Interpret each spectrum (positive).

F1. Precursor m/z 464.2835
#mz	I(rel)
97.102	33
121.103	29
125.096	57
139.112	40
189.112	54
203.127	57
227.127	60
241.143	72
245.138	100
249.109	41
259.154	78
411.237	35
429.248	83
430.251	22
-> Ion formula probably C22H42NO9+. Retention time: 4.2 min.
Annotated peaks: 429.248 C22H37O8+; 411.237 C22H35O7+; 259.154 C13H23O5+; 245.138 C12H21O5+; 241.143 C13H21O4+; 227.127 C12H19O4+; 203.127 C10H19O4+; 189.112 C9H17O4+; 139.112 C9H15O+; 125.096 C8H13O+; 97.102 C7H13+

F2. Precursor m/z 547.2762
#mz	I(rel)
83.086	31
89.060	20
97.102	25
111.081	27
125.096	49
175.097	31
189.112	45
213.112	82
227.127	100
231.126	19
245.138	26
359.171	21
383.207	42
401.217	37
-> Fragments with one fitting formula: 125.096 C8H13O+, 111.081 C7H11O+, 97.102 C7H13+, 89.060 C4H9O2+, 83.086 C6H11+. Possible markers: 89.060 (polyethylene glycol unit). Candidate ion formulas, none certain: C26H43O12+ 0.26. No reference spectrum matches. Retention time: 4.3 min.

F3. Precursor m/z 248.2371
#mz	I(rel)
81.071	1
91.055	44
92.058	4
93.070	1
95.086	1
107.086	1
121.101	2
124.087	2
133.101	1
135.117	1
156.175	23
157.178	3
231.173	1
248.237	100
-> C17H30N+; most likely C17H30N as [M]+. No structure assigned. Confidence 0.71. Retention time: 4.2 min.
Possible structures for C17H30N [M]+ (probability): Benzyl-dimethyl-octylammonium, CCCCCCCC[N+](C)(C)Cc1ccccc1 (0.20); none of these (0.80)
Annotated peaks: 248.237 C17H30N+ precursor; 156.175 C10H22N+; 121.101 C9H13+; 91.055 C7H7+

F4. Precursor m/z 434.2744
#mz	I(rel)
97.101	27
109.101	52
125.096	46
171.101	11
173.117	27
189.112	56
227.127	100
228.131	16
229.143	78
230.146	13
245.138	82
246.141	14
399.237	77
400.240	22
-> C21H40NO8+; most likely C21H36O8 as [M+NH4]+. No structure assigned. Confidence 0.99. Retention time: 4.3 min.
Annotated peaks: 399.237 C21H35O7+; 245.138 C12H21O5+; 229.143 C12H21O4+; 227.127 C12H19O4+; 189.112 C9H17O4+; 173.117 C9H17O3+; 171.101 C9H15O3+; 125.096 C8H13O+; 109.101 C8H13+; 97.101 C7H13+

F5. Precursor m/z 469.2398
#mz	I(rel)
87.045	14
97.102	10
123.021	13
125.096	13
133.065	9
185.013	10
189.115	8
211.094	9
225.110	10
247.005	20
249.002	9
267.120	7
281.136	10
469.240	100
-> C22H38NaO9+; most likely C22H38O9 as [M+Na]+. No structure assigned. This scan alone may not settle the call. Confidence 0.83. Retention time: 4.2 min.
Annotated peaks: 469.240 C22H38NaO9+ precursor; 281.136 C13H22NaO5+; 267.120 C12H20NaO5+; 225.110 C10H18NaO4+; 211.094 C9H16NaO4+; 133.065 C9H9O+; 125.096 C8H13O+; 97.102 C7H13+; 87.045 C4H7O2+

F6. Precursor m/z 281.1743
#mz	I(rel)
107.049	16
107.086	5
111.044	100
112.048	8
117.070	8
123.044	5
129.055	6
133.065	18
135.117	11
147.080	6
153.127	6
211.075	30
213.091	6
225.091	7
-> C16H25O4+; most likely C16H24O4 as [M+H]+. No structure assigned. Confidence 0.75. Retention time: 4.3 min.
Possible structures for C16H24O4 [M+H]+ (probability): CC1CCCC=CC2CC(O)CC2C(O)C=CC(=O)O1 (0.14); 10-(4-hydroxyphenoxy)decanoic acid, O=C(O)CCCCCCCCCOc1ccc(O)cc1 (0.04); none of these (0.82)
Annotated peaks: 153.127 C10H17O+; 147.080 C10H11O+; 135.117 C10H15+; 133.065 C9H9O+; 129.055 C6H9O3+; 123.044 C7H7O2+; 117.070 C9H9+; 111.044 C6H7O2+; 107.086 C8H11+; 107.049 C7H7O+

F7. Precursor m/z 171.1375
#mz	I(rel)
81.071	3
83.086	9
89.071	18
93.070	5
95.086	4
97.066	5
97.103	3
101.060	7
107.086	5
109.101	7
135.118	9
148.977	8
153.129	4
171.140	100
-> Fragments with one fitting formula: 109.101 C8H13+, 101.060 C5H9O2+, 95.086 C7H11+, 83.086 C6H11+. Formula: undetermined. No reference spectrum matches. Retention time: 4.3 min.

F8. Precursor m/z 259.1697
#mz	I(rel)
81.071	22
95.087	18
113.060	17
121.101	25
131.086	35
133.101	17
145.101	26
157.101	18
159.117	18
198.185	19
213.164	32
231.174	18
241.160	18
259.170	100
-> Composition C17H23O2+; not identified further. Retention time: 4.3 min.

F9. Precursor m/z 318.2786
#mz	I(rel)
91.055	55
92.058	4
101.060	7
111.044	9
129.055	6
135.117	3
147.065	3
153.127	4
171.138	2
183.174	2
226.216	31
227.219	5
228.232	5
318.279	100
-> C21H36NO+; most likely C21H36NO as [M]+. No structure assigned. Confidence 0.88. Retention time: 4.3 min.
Possible structures for C21H36NO [M]+ (probability): CC(=O)CCCCCCCCCC[N+](C)(C)Cc1ccccc1 (in silico) (0.21); none of these (0.79)
Annotated peaks: 318.279 C21H36NO+ precursor; 228.232 C14H30NO+; 226.216 C14H28NO+; 183.174 C12H23O+; 153.127 C10H17O+; 135.117 C10H15+; 91.055 C7H7+

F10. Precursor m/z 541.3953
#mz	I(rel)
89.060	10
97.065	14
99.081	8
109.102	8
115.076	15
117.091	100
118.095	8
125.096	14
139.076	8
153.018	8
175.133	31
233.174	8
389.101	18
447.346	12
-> [M+H]+ of C27H56O10; a weak lead is PPG (9), CC(O)COC(C)COC(C)COC(C)COC(C)COC(C)COC(C)COC(C)COC(C)CO or something close to it. Confidence 0.65. Retention time: 4.2 min.
Possible structures for C27H56O10 [M+H]+ (probability): PPG (9), CC(O)COC(C)COC(C)COC(C)COC(C)COC(C)COC(C)COC(C)COC(C)CO (0.32); none of these (0.68)
Annotated peaks: 233.174 C12H25O4+; 175.133 C9H19O3+; 153.018 C7H5O4+; 139.076 C8H11O2+; 125.096 C8H13O+; 117.091 C6H13O2+; 115.076 C6H11O2+; 109.102 C8H13+; 99.081 C6H11O+; 97.065 C6H9O+; 89.060 C4H9O2+

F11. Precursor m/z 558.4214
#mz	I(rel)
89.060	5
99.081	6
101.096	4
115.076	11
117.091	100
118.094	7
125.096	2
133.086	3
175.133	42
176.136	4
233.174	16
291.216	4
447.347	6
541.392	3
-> Tentatively PPG (9), CC(O)COC(C)COC(C)COC(C)COC(C)COC(C)COC(C)COC(C)COC(C)CO (C27H56O10, [M+NH4]+). Class: Organooxygen compounds. Confidence 0.66. Retention time: 4.2 min.
Possible structures for C27H56O10 [M+NH4]+ (probability): PPG (9), CC(O)COC(C)COC(C)COC(C)COC(C)COC(C)COC(C)COC(C)COC(C)CO (0.66); none of these (0.34)
Annotated peaks: 233.174 C12H25O4+; 175.133 C9H19O3+; 117.091 C6H13O2+; 115.076 C6H11O2+; 99.081 C6H11O+; 89.060 C4H9O2+

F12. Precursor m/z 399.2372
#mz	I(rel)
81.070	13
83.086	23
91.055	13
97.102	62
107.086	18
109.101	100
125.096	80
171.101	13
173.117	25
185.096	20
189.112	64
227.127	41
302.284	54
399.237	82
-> C21H35O7+; most likely C21H34O7 as [M+H]+. No structure assigned. Confidence 0.72. Retention time: 4.3 min.
Annotated peaks: 399.237 C21H35O7+ precursor; 227.127 C12H19O4+; 189.112 C9H17O4+; 185.096 C13H13O+; 173.117 C9H17O3+; 171.101 C9H15O3+; 125.096 C8H13O+; 109.101 C8H13+; 107.086 C8H11+; 97.102 C7H13+; 91.055 C7H7+; 83.086 C6H11+; 81.070 C6H9+

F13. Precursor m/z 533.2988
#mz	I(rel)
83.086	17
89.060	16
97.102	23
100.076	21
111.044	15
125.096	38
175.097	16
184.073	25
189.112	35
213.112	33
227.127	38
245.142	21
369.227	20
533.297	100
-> Fragments with one fitting formula: 125.096 C8H13O+, 111.044 C6H7O2+, 100.076 C5H10NO+, 97.102 C7H13+, 89.060 C4H9O2+, 83.086 C6H11+. Possible markers: 89.060 (polyethylene glycol unit). Formula: undetermined. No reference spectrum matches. Retention time: 4.3 min.

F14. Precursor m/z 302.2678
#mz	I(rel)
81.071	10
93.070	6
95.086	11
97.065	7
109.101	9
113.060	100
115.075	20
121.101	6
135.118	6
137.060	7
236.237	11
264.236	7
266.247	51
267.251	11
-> C17H36NO3+; most likely C17H35NO3 as [M+H]+. No structure assigned. Confidence 0.74. Retention time: 4.3 min.
Annotated peaks: 266.247 C17H32NO+; 236.237 C16H30N+; 121.101 C9H13+; 115.075 C6H11O2+; 113.060 C6H9O2+; 109.101 C8H13+; 97.065 C6H9O+; 95.086 C7H11+; 93.070 C7H9+

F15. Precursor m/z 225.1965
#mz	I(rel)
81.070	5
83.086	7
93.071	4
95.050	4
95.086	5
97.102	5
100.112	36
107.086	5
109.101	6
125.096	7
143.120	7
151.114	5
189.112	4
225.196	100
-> Tentatively Dicyclohexylurea, O=C(NC1CCCCC1)NC1CCCCC1 (C13H24N2O, [M+H]+). Confidence 0.61. Retention time: 4.2 min.
Possible structures for C13H24N2O [M+H]+ (probability): Dicyclohexylurea, O=C(NC1CCCCC1)NC1CCCCC1 (0.61); none of these (0.39)
Annotated peaks: 225.196 C13H25N2O+ precursor; 125.096 C8H13O+; 109.101 C8H13+; 107.086 C8H11+; 100.112 C6H14N+; 97.102 C7H13+; 95.086 C7H11+; 95.050 C6H7O+; 83.086 C6H11+; 81.070 C6H9+

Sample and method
Source given for the study: environmental samples
Acquired on: Q Exactive
Run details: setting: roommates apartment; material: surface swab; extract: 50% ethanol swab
Dataset: MS Human Habitat Group 4
